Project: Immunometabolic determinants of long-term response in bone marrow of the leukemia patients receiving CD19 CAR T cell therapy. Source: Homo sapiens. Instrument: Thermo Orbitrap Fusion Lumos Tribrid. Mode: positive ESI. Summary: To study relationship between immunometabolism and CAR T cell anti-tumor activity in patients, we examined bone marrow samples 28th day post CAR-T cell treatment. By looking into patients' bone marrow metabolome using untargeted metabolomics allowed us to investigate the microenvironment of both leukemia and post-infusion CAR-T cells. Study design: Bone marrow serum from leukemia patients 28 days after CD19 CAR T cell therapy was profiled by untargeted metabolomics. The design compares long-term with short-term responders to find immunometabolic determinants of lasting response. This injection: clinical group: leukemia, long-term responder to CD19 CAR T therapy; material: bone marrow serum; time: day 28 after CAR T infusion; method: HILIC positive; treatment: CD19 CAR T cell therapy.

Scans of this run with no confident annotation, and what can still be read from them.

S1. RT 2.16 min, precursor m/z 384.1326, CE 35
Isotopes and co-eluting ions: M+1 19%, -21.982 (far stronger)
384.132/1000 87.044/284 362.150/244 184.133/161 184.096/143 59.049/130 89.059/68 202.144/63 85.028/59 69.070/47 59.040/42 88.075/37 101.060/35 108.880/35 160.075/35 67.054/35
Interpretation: Small ions: 101.060 C5H9O2+, 89.059 C4H9O2+, 88.075 C4H10NO+, 87.044 C4H7O2+, 85.028 C4H5O2+, 69.070 C5H9+, 67.054 C5H7+, 59.049 C3H7O+. Commonly read as 89.059 (polyethylene glycol unit), though other structures fit.

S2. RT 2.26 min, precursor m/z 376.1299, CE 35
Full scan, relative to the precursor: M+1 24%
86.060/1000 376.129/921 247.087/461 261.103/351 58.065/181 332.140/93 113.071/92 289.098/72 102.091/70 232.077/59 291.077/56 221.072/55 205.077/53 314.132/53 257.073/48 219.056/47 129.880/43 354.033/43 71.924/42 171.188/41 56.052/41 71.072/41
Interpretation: Formula candidates: C16H21F3N3O2S+, score 0.88. Top candidate: [M+H]+ of C16H20F3N3O2S. Under C16H21F3N3O2S+: peaks explained: 314.132 C14H21FN3O2S+, 291.077 C12H14F3N2OS+, 261.103 C14H14FN2O2+, 247.087 C13H12FN2O2+, 221.072 C11H10FN2O2+, 219.056 C11H8FN2O2+, 113.071 C5H9N2O+, 102.091 C5H12NO+, 86.060 C4H8NO+, 58.065 C3H8N+.

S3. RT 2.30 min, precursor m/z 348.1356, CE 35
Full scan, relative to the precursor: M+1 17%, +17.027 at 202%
261.103/1000[C14H14FN2O2+] 348.135/662[C17H19FN3O4+ precursor] 304.145/552[C16H19FN3O2+] 70.065/243[C4H8N+] 221.072/138[C11H10FN2O2+] 219.056/118[C11H8FN2O2+] 247.086/96 58.065/90[C3H8N+] 320.737/72 179.038/67 77.022/64
Interpretation: [M+H]+ of C17H18FN3O4; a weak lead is Ofloxacin impurity e, CC1COc2c(N3CCNCC3)c(F)cc3c(=O)c(C(=O)O)cn1c23 or something close to it. Likely class: Quinolines and derivatives.
Structure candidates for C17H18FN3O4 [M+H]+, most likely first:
- 0.44 Ofloxacin impurity e, CC1COc2c(N3CCNCC3)c(F)cc3c(=O)c(C(=O)O)cn1c23
- 0.56 something else

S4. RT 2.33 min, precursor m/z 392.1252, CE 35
392.124/1000[C18H19FN3O6+ precursor] 86.060/901[C4H8NO+] 307.072/283[C14H12FN2O5+] 289.061/153[C14H10FN2O4+] 58.065/128[C3H8N+] 149.023/118[C8H5O3+] 114.054/117[C5H8NO2+] 374.113/84[C18H17FN3O5+] 364.130/69[C17H19FN3O5+] 279.076/68 261.066/44[C13H10FN2O3+] 253.104/36 203.026/34 87.063/31 219.057/28 107.085/27 97.074/24 55.054/23 63.917/23 121.101/22 267.759/21 95.085/21
Interpretation: [M+H]+ of C18H18FN3O6; best candidate, uncertain: CC1COc2c(N(C=O)CCN(C)C=O)c(F)cc3c(=O)c(C(=O)O)cn1c23.
Structure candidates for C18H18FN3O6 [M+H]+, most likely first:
- 0.58 CC1COc2c(N(C=O)CCN(C)C=O)c(F)cc3c(=O)c(C(=O)O)cn1c23
- 0.42 something else

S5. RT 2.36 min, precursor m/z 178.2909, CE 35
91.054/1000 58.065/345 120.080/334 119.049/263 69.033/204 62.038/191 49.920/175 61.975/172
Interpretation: Unassigned.

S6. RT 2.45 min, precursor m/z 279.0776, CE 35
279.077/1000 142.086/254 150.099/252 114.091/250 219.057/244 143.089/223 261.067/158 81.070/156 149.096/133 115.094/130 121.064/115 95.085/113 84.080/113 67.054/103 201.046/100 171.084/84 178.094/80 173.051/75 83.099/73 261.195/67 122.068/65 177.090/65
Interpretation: Losses from the precursor: H2O to 261.067, C2H4O2 to 219.057. Small ions: 149.096 C10H13O+, 121.064 C8H9O+, 114.091 C6H12NO+, 95.085 C7H11+, 84.080 C5H10N+, 81.070 C6H9+, 67.054 C5H7+. Commonly read as 84.080 (lysine or pipecolate immonium), though other structures fit. The spectrum may be mixed.

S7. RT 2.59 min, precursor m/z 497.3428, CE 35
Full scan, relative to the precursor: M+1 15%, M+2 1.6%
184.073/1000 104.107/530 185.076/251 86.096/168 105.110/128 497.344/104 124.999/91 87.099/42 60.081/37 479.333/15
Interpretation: The ion is C24H51NO7P+. The selected precursor is its M+1 isotope peak.

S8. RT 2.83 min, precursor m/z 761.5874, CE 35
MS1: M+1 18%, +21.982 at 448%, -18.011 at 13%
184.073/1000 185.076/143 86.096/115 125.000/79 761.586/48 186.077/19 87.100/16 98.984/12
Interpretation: Likely the lipid PC 34:1 (C42H82NO8P, [M+H]+). The selected precursor is its M+1 isotope peak.
